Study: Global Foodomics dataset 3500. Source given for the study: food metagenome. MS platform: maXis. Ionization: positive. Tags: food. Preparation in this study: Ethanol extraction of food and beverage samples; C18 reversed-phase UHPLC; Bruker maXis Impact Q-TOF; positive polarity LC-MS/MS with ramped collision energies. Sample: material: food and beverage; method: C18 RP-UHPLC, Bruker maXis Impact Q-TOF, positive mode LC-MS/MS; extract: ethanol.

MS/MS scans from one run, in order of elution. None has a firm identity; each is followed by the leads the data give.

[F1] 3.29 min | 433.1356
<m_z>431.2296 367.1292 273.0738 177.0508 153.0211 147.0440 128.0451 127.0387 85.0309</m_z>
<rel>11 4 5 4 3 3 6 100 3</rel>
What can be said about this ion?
Tentative composition C18H25O12+. (p = 0.50).
Candidates for C18H24O12 [M+H]+, with the chance of each: Licoagroside B, Cc1occc(=O)c1OC1OC(COC(=O)CC(C)(O)CC(=O)O)C(O)C(O)C1O, p=0.16; not listed, p=0.84
Peak formulas, by exact mass: 127.0387: C6H7O3+

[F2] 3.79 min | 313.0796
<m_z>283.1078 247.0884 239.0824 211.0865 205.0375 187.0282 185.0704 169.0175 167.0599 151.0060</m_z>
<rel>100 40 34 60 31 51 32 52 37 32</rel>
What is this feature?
Ion formula C14H14N2NaO5+; adduct and structure open. This ion alone may not settle the call.

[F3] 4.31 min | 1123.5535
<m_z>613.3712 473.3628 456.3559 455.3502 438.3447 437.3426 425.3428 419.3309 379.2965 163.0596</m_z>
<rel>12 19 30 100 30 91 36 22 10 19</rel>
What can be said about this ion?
C53H87O25+; most likely C53H86O25 as [M+H]+. No structure assigned. (p = 0.98).
Candidates for C53H86O25 [M+H]+, with the chance of each: CC1(C)CC(O)C2(CO)C(O)CC3(C)C(=CCC4C5(C)CCC(OC6OC(C(=O)O)C(O)C(OC7OCC(O)C(O)C7OC7OC(CO)C(O)C(O)C7O)C6OC6OC(CO)C(O)C(O)C6O)C(C)(CO)C5CCC43C)C2C1, p=0.11; not listed, p=0.89
Peak formulas, by exact mass: 473.3628: C30H49O4+; 437.3426: C30H45O2+; 425.3428: C29H45O2+; 419.3309: C30H43O+; 163.0596: C6H11O5+

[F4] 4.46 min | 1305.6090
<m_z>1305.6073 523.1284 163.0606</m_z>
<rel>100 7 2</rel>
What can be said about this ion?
Ion formula C60H98NaO29+; adduct and structure open. This ion alone may not settle the call.

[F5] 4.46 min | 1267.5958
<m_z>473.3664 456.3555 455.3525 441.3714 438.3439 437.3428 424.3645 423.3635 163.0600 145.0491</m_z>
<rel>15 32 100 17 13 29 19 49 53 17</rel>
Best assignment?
[M+H]+ of C59H94O29; a weak lead is dianversicoside G, CC1(C)CCC2(C(=O)OC3OC(COC4OC(CO)C(O)C(O)C4OC4OC(CO)C(O)C(O)C4O)C(O)C(OC4OC(CO)C(O)C(O)C4O)C3O)CCC3(C)C(=CCC4C5(C)CCC(OC6OCC(O)C(O)C6O)C(C)(C(=O)O)C5CCC43C)C2C1 or something close to it. Likely class: Prenol lipids. (p = 0.68).
Peak formulas, by exact mass: 455.3525: C30H47O3+; 437.3428: C30H45O2+; 423.3635: C30H47O+; 163.0600: C6H11O5+; 145.0491: C6H9O4+

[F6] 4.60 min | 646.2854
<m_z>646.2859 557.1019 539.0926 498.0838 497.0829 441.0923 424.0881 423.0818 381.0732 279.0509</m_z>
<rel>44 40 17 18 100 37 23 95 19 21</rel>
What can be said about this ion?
Unassigned.

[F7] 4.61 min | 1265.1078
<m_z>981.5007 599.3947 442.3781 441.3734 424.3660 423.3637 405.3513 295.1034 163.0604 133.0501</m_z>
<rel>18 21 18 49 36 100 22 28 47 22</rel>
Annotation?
Small ions: 163.0604 C6H11O5+, 133.0501 C5H9O4+.

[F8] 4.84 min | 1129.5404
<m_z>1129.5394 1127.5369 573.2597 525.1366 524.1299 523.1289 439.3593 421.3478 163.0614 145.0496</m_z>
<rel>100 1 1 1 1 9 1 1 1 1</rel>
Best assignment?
Tentative composition C53H86NaO24+.

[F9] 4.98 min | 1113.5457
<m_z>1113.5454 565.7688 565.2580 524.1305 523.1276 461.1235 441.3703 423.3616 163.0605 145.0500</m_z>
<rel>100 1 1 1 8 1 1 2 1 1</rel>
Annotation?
Tentative composition C53H86NaO23+.

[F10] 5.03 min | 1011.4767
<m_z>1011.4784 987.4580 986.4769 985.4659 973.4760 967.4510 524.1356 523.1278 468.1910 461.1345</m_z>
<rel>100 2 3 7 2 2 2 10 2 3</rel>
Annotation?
C48H76NaO21+; most likely C48H76O21 as [M+Na]+. No structure assigned.

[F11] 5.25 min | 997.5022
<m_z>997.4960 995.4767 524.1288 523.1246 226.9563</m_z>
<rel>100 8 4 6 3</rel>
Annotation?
Ion formula C48H78NaO20+; adduct and structure open. This ion alone may not settle the call.

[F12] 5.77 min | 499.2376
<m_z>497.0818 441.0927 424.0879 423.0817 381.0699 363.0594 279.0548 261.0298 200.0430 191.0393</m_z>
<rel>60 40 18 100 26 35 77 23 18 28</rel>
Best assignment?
Unknown.

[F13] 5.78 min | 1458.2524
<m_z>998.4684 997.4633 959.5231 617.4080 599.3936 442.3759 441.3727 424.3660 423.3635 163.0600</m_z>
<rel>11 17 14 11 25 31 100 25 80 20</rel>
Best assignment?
Small ions: 163.0600 C6H11O5+.

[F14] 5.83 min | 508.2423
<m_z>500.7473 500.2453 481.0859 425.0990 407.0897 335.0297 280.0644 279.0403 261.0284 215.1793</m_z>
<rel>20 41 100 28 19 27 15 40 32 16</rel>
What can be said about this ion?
No confident match or formula.

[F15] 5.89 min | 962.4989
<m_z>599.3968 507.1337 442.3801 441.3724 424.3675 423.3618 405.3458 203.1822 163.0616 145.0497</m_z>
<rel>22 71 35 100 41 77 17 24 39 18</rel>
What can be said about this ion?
Small ions: 145.0497 C6H9O4+.

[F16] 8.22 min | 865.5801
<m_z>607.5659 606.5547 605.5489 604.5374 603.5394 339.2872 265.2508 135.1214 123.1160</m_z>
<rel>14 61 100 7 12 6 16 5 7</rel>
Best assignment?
Ion formula C45H86O13P+; adduct and structure open. This ion alone may not settle the call.

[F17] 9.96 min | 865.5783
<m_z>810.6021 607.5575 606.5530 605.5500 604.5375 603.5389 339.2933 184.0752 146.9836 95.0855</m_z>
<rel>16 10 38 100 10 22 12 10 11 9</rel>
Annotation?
C45H86O13P+; most likely C45H85O13P as [M+H]+. No structure assigned.
